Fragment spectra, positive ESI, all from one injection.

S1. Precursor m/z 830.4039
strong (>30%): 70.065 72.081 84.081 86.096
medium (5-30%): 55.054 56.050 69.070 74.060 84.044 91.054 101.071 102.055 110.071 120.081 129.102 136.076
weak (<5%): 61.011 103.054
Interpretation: Small ions: 136.076 C8H10NO+, 110.071 C5H8N3+, 102.055 C4H8NO2+, 101.071 C4H9N2O+, 91.054 C7H7+, 86.096 C5H12N+, 84.081 C5H10N+, 84.044 C4H6NO+, 74.060 C3H8NO+, 72.081 C4H10N+, 70.065 C4H8N+, 69.070 C5H9+, 56.050 C3H6N+, 55.054 C4H7+. Commonly read as 110.071 (histidine immonium), 86.096 (leucine or isoleucine immonium), 84.081 (lysine or pipecolate immonium), though other structures fit. Retention 314 s.

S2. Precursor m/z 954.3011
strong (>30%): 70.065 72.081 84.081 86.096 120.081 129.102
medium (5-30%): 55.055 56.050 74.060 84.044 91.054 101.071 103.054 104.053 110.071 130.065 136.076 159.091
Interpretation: Small ions: 159.091 C10H11N2+, 136.076 C8H10NO+, 130.065 C9H8N+, 110.071 C5H8N3+, 103.054 C8H7+, 101.071 C4H9N2O+, 91.054 C7H7+, 86.096 C5H12N+, 84.081 C5H10N+, 84.044 C4H6NO+, 74.060 C3H8NO+, 72.081 C4H10N+, 70.065 C4H8N+, 56.050 C3H6N+, 55.055 C4H7+. Commonly read as 136.076 (tyrosine immonium), 110.071 (histidine immonium), 86.096 (leucine or isoleucine immonium), though other structures fit. Retention 314 s.

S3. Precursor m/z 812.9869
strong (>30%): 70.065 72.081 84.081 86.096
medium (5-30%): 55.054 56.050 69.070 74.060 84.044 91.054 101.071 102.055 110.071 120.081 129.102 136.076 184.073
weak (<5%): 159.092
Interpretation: Small ions: 136.076 C8H10NO+, 110.071 C5H8N3+, 102.055 C4H8NO2+, 101.071 C4H9N2O+, 91.054 C7H7+, 86.096 C5H12N+, 84.081 C5H10N+, 84.044 C4H6NO+, 74.060 C3H8NO+, 72.081 C4H10N+, 70.065 C4H8N+, 69.070 C5H9+, 56.050 C3H6N+, 55.054 C4H7+. Commonly read as 110.071 (histidine immonium), 84.081 (lysine or pipecolate immonium), 84.044 (glutamate or glutamine fragment), though other structures fit. Retention 315 s.

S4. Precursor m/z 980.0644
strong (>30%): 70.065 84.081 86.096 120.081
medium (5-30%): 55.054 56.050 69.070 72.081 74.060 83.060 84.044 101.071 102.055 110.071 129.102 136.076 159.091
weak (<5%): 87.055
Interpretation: Small ions: 159.091 C10H11N2+, 136.076 C8H10NO+, 110.071 C5H8N3+, 102.055 C4H8NO2+, 101.071 C4H9N2O+, 86.096 C5H12N+, 84.081 C5H10N+, 84.044 C4H6NO+, 83.060 C4H7N2+, 74.060 C3H8NO+, 72.081 C4H10N+, 70.065 C4H8N+, 69.070 C5H9+, 56.050 C3H6N+, 55.054 C4H7+. Commonly read as 136.076 (tyrosine immonium), 110.071 (histidine immonium), 86.096 (leucine or isoleucine immonium), though other structures fit. Retention 316 s.

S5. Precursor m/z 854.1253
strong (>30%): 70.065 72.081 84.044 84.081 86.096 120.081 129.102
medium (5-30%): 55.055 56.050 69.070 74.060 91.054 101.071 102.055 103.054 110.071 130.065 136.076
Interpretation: Small ions: 136.076 C8H10NO+, 130.065 C9H8N+, 110.071 C5H8N3+, 103.054 C8H7+, 102.055 C4H8NO2+, 101.071 C4H9N2O+, 91.054 C7H7+, 86.096 C5H12N+, 84.081 C5H10N+, 84.044 C4H6NO+, 74.060 C3H8NO+, 72.081 C4H10N+, 70.065 C4H8N+, 69.070 C5H9+, 56.050 C3H6N+, 55.055 C4H7+. Commonly read as 136.076 (tyrosine immonium), 110.071 (histidine immonium), 86.096 (leucine or isoleucine immonium), though other structures fit. Retention 317 s.

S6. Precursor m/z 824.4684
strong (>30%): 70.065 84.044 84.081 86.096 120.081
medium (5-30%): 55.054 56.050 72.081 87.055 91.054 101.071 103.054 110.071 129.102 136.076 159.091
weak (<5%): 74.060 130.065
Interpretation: Small ions: 159.091 C10H11N2+, 136.076 C8H10NO+, 110.071 C5H8N3+, 103.054 C8H7+, 101.071 C4H9N2O+, 91.054 C7H7+, 87.055 C3H7N2O+, 86.096 C5H12N+, 84.081 C5H10N+, 84.044 C4H6NO+, 72.081 C4H10N+, 70.065 C4H8N+, 56.050 C3H6N+, 55.054 C4H7+. Commonly read as 136.076 (tyrosine immonium), 110.071 (histidine immonium), 86.096 (leucine or isoleucine immonium), though other structures fit. Retention 317 s.

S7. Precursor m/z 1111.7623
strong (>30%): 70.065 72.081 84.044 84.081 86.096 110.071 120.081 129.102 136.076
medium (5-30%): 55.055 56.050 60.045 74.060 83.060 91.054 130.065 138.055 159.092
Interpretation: Small ions: 159.092 C10H11N2+, 138.055 C7H8NO2+, 136.076 C8H10NO+, 130.065 C9H8N+, 110.071 C5H8N3+, 91.054 C7H7+, 86.096 C5H12N+, 84.081 C5H10N+, 84.044 C4H6NO+, 83.060 C4H7N2+, 74.060 C3H8NO+, 72.081 C4H10N+, 70.065 C4H8N+, 60.045 C2H6NO+, 56.050 C3H6N+, 55.055 C4H7+. Commonly read as 136.076 (tyrosine immonium), 110.071 (histidine immonium), 86.096 (leucine or isoleucine immonium), though other structures fit. Retention 317 s.

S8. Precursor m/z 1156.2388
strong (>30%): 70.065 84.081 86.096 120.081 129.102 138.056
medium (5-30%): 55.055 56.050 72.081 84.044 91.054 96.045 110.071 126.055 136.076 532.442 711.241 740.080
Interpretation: Small ions: 136.076 C8H10NO+, 126.055 C6H8NO2+, 110.071 C5H8N3+, 96.045 C5H6NO+, 91.054 C7H7+, 86.096 C5H12N+, 84.081 C5H10N+, 84.044 C4H6NO+, 72.081 C4H10N+, 70.065 C4H8N+, 56.050 C3H6N+, 55.055 C4H7+. Commonly read as 110.071 (histidine immonium), 86.096 (leucine or isoleucine immonium), 84.081 (lysine or pipecolate immonium), though other structures fit. Retention 318 s.

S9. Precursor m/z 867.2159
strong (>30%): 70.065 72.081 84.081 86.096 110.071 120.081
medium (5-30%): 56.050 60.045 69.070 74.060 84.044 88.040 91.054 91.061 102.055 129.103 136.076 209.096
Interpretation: Small ions: 136.076 C8H10NO+, 110.071 C5H8N3+, 102.055 C4H8NO2+, 91.054 C7H7+, 88.040 C3H6NO2+, 86.096 C5H12N+, 84.081 C5H10N+, 84.044 C4H6NO+, 74.060 C3H8NO+, 72.081 C4H10N+, 70.065 C4H8N+, 69.070 C5H9+, 60.045 C2H6NO+, 56.050 C3H6N+. Commonly read as 136.076 (tyrosine immonium), 110.071 (histidine immonium), 86.096 (leucine or isoleucine immonium), though other structures fit. Retention 320 s.

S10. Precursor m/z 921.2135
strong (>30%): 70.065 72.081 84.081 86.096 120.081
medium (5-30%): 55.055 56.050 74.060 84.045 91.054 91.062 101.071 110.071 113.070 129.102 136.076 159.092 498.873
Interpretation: Small ions: 159.092 C10H11N2+, 136.076 C8H10NO+, 113.070 C5H9N2O+, 110.071 C5H8N3+, 101.071 C4H9N2O+, 91.054 C7H7+, 86.096 C5H12N+, 84.081 C5H10N+, 84.045 C4H6NO+, 74.060 C3H8NO+, 72.081 C4H10N+, 70.065 C4H8N+, 56.050 C3H6N+, 55.055 C4H7+. Commonly read as 136.076 (tyrosine immonium), 110.071 (histidine immonium), 86.096 (leucine or isoleucine immonium), though other structures fit. Retention 320 s.

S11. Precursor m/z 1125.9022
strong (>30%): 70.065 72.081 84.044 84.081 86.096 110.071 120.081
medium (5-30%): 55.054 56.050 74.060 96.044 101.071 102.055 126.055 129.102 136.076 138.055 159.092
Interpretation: Small ions: 159.092 C10H11N2+, 138.055 C7H8NO2+, 136.076 C8H10NO+, 126.055 C6H8NO2+, 110.071 C5H8N3+, 102.055 C4H8NO2+, 101.071 C4H9N2O+, 96.044 C5H6NO+, 86.096 C5H12N+, 84.081 C5H10N+, 84.044 C4H6NO+, 74.060 C3H8NO+, 72.081 C4H10N+, 70.065 C4H8N+, 56.050 C3H6N+, 55.054 C4H7+. Commonly read as 136.076 (tyrosine immonium), 110.071 (histidine immonium), 86.096 (leucine or isoleucine immonium), though other structures fit. Retention 320 s.

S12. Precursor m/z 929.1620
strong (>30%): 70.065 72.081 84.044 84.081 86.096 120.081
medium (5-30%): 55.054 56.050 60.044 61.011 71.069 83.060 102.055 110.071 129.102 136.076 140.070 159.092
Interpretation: Small ions: 159.092 C10H11N2+, 140.070 C7H10NO2+, 136.076 C8H10NO+, 110.071 C5H8N3+, 102.055 C4H8NO2+, 86.096 C5H12N+, 84.081 C5H10N+, 84.044 C4H6NO+, 83.060 C4H7N2+, 72.081 C4H10N+, 70.065 C4H8N+, 60.044 C2H6NO+, 56.050 C3H6N+, 55.054 C4H7+. Commonly read as 136.076 (tyrosine immonium), 110.071 (histidine immonium), 86.096 (leucine or isoleucine immonium), though other structures fit. Retention 321 s.

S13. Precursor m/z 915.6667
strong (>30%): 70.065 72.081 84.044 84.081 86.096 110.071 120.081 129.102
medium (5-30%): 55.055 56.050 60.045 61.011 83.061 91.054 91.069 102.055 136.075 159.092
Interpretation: Small ions: 159.092 C10H11N2+, 110.071 C5H8N3+, 102.055 C4H8NO2+, 91.054 C7H7+, 86.096 C5H12N+, 84.081 C5H10N+, 84.044 C4H6NO+, 83.061 C4H7N2+, 72.081 C4H10N+, 70.065 C4H8N+, 60.045 C2H6NO+, 56.050 C3H6N+, 55.055 C4H7+. Commonly read as 110.071 (histidine immonium), 86.096 (leucine or isoleucine immonium), 84.081 (lysine or pipecolate immonium), though other structures fit. Retention 321 s.

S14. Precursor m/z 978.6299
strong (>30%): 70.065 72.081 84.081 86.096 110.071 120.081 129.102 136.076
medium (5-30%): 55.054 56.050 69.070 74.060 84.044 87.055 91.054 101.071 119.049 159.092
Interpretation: Small ions: 159.092 C10H11N2+, 136.076 C8H10NO+, 110.071 C5H8N3+, 101.071 C4H9N2O+, 91.054 C7H7+, 87.055 C3H7N2O+, 86.096 C5H12N+, 84.081 C5H10N+, 84.044 C4H6NO+, 74.060 C3H8NO+, 72.081 C4H10N+, 70.065 C4H8N+, 69.070 C5H9+, 56.050 C3H6N+, 55.054 C4H7+. Commonly read as 136.076 (tyrosine immonium), 110.071 (histidine immonium), 86.096 (leucine or isoleucine immonium), though other structures fit. Retention 321 s.

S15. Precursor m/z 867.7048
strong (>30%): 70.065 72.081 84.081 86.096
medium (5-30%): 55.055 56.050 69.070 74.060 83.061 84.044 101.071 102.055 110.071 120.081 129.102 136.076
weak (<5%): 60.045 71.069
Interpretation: Small ions: 136.076 C8H10NO+, 110.071 C5H8N3+, 102.055 C4H8NO2+, 101.071 C4H9N2O+, 86.096 C5H12N+, 84.081 C5H10N+, 84.044 C4H6NO+, 83.061 C4H7N2+, 74.060 C3H8NO+, 72.081 C4H10N+, 70.065 C4H8N+, 69.070 C5H9+, 56.050 C3H6N+, 55.055 C4H7+. Commonly read as 110.071 (histidine immonium), 86.096 (leucine or isoleucine immonium), 84.081 (lysine or pipecolate immonium), though other structures fit. Retention 321 s.

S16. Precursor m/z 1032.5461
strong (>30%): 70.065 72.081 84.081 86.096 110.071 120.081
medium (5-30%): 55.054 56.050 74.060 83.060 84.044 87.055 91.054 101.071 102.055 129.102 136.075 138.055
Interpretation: Small ions: 138.055 C7H8NO2+, 136.075 C8H10NO+, 110.071 C5H8N3+, 102.055 C4H8NO2+, 101.071 C4H9N2O+, 91.054 C7H7+, 87.055 C3H7N2O+, 86.096 C5H12N+, 84.081 C5H10N+, 84.044 C4H6NO+, 83.060 C4H7N2+, 74.060 C3H8NO+, 72.081 C4H10N+, 70.065 C4H8N+, 56.050 C3H6N+, 55.054 C4H7+. Commonly read as 110.071 (histidine immonium), 86.096 (leucine or isoleucine immonium), 84.081 (lysine or pipecolate immonium), though other structures fit. Retention 321 s.

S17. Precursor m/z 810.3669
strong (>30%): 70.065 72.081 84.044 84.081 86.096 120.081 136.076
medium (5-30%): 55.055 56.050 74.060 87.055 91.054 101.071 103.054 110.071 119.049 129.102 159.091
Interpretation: Small ions: 159.091 C10H11N2+, 136.076 C8H10NO+, 110.071 C5H8N3+, 103.054 C8H7+, 101.071 C4H9N2O+, 91.054 C7H7+, 87.055 C3H7N2O+, 86.096 C5H12N+, 84.081 C5H10N+, 84.044 C4H6NO+, 74.060 C3H8NO+, 72.081 C4H10N+, 70.065 C4H8N+, 56.050 C3H6N+, 55.055 C4H7+. Commonly read as 136.076 (tyrosine immonium), 110.071 (histidine immonium), 86.096 (leucine or isoleucine immonium), though other structures fit. Retention 321 s.

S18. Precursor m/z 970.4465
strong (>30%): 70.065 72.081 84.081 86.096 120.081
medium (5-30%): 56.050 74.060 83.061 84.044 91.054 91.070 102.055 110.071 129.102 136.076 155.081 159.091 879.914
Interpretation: Small ions: 159.091 C10H11N2+, 155.081 C7H11N2O2+, 136.076 C8H10NO+, 110.071 C5H8N3+, 102.055 C4H8NO2+, 91.054 C7H7+, 86.096 C5H12N+, 84.081 C5H10N+, 84.044 C4H6NO+, 83.061 C4H7N2+, 74.060 C3H8NO+, 72.081 C4H10N+, 70.065 C4H8N+, 56.050 C3H6N+. Commonly read as 136.076 (tyrosine immonium), 110.071 (histidine immonium), 86.096 (leucine or isoleucine immonium), though other structures fit. Retention 322 s.

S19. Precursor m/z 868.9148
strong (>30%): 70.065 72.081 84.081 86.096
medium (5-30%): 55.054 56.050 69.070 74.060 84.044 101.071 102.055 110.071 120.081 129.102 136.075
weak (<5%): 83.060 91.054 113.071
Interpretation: Small ions: 136.075 C8H10NO+, 110.071 C5H8N3+, 102.055 C4H8NO2+, 101.071 C4H9N2O+, 86.096 C5H12N+, 84.081 C5H10N+, 84.044 C4H6NO+, 74.060 C3H8NO+, 72.081 C4H10N+, 70.065 C4H8N+, 69.070 C5H9+, 56.050 C3H6N+, 55.054 C4H7+. Commonly read as 110.071 (histidine immonium), 86.096 (leucine or isoleucine immonium), 84.081 (lysine or pipecolate immonium), though other structures fit. Retention 322 s.

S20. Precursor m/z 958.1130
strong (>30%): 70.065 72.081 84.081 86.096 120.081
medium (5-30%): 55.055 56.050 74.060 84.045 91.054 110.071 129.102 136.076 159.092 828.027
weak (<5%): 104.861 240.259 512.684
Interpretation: Small ions: 159.092 C10H11N2+, 136.076 C8H10NO+, 110.071 C5H8N3+, 91.054 C7H7+, 86.096 C5H12N+, 84.081 C5H10N+, 84.045 C4H6NO+, 74.060 C3H8NO+, 72.081 C4H10N+, 70.065 C4H8N+, 56.050 C3H6N+, 55.055 C4H7+. Commonly read as 110.071 (histidine immonium), 86.096 (leucine or isoleucine immonium), 84.081 (lysine or pipecolate immonium), though other structures fit. Retention 323 s.

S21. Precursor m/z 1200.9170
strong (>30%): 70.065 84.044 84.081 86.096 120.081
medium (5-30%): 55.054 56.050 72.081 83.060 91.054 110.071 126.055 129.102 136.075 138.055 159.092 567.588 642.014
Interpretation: Small ions: 159.092 C10H11N2+, 138.055 C7H8NO2+, 126.055 C6H8NO2+, 110.071 C5H8N3+, 91.054 C7H7+, 86.096 C5H12N+, 84.081 C5H10N+, 84.044 C4H6NO+, 83.060 C4H7N2+, 72.081 C4H10N+, 70.065 C4H8N+, 56.050 C3H6N+, 55.054 C4H7+. Commonly read as 110.071 (histidine immonium), 86.096 (leucine or isoleucine immonium), 84.081 (lysine or pipecolate immonium), though other structures fit. Retention 325 s.

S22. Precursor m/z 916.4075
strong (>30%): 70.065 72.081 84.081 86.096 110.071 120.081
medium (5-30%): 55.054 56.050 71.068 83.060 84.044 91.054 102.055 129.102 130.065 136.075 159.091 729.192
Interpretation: Small ions: 159.091 C10H11N2+, 136.075 C8H10NO+, 130.065 C9H8N+, 110.071 C5H8N3+, 102.055 C4H8NO2+, 91.054 C7H7+, 86.096 C5H12N+, 84.081 C5H10N+, 84.044 C4H6NO+, 83.060 C4H7N2+, 72.081 C4H10N+, 70.065 C4H8N+, 56.050 C3H6N+, 55.054 C4H7+. Commonly read as 136.075 (tyrosine immonium), 110.071 (histidine immonium), 86.096 (leucine or isoleucine immonium), though other structures fit. Retention 326 s.

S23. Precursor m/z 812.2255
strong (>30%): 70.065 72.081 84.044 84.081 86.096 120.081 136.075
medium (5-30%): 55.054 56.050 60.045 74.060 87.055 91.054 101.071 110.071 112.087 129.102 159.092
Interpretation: Small ions: 159.092 C10H11N2+, 136.075 C8H10NO+, 112.087 C5H10N3+, 110.071 C5H8N3+, 101.071 C4H9N2O+, 91.054 C7H7+, 87.055 C3H7N2O+, 86.096 C5H12N+, 84.081 C5H10N+, 84.044 C4H6NO+, 74.060 C3H8NO+, 72.081 C4H10N+, 70.065 C4H8N+, 60.045 C2H6NO+, 56.050 C3H6N+, 55.054 C4H7+. Commonly read as 136.075 (tyrosine immonium), 110.071 (histidine immonium), 84.081 (lysine or pipecolate immonium), though other structures fit. Retention 327 s.

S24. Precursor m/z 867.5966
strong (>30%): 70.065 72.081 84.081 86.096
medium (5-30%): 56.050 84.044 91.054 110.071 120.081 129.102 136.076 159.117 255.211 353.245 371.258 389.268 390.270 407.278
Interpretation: Small ions: 159.117 C12H15+, 136.076 C8H10NO+, 110.071 C5H8N3+, 91.054 C7H7+, 86.096 C5H12N+, 84.081 C5H10N+, 84.044 C4H6NO+, 72.081 C4H10N+, 70.065 C4H8N+, 56.050 C3H6N+. Commonly read as 110.071 (histidine immonium), 86.096 (leucine or isoleucine immonium), 84.081 (lysine or pipecolate immonium), though other structures fit. Retention 328 s.

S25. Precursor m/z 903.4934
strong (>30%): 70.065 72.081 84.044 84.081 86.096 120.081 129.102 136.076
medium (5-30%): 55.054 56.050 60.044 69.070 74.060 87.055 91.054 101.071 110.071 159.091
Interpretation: Small ions: 159.091 C10H11N2+, 136.076 C8H10NO+, 110.071 C5H8N3+, 101.071 C4H9N2O+, 91.054 C7H7+, 87.055 C3H7N2O+, 86.096 C5H12N+, 84.081 C5H10N+, 84.044 C4H6NO+, 74.060 C3H8NO+, 72.081 C4H10N+, 70.065 C4H8N+, 69.070 C5H9+, 60.044 C2H6NO+, 56.050 C3H6N+, 55.054 C4H7+. Commonly read as 136.076 (tyrosine immonium), 110.071 (histidine immonium), 86.096 (leucine or isoleucine immonium), though other structures fit. Retention 328 s.

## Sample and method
Organism or sample type: Mus musculus
Acquired on: Q Exactive
Sample: genotype: Baat knockout; material: liver; extract: 70% methanol
Study: BAAT knockout mouse metabolome
Keywords: Mouse, bile acid, BAAT
MassIVE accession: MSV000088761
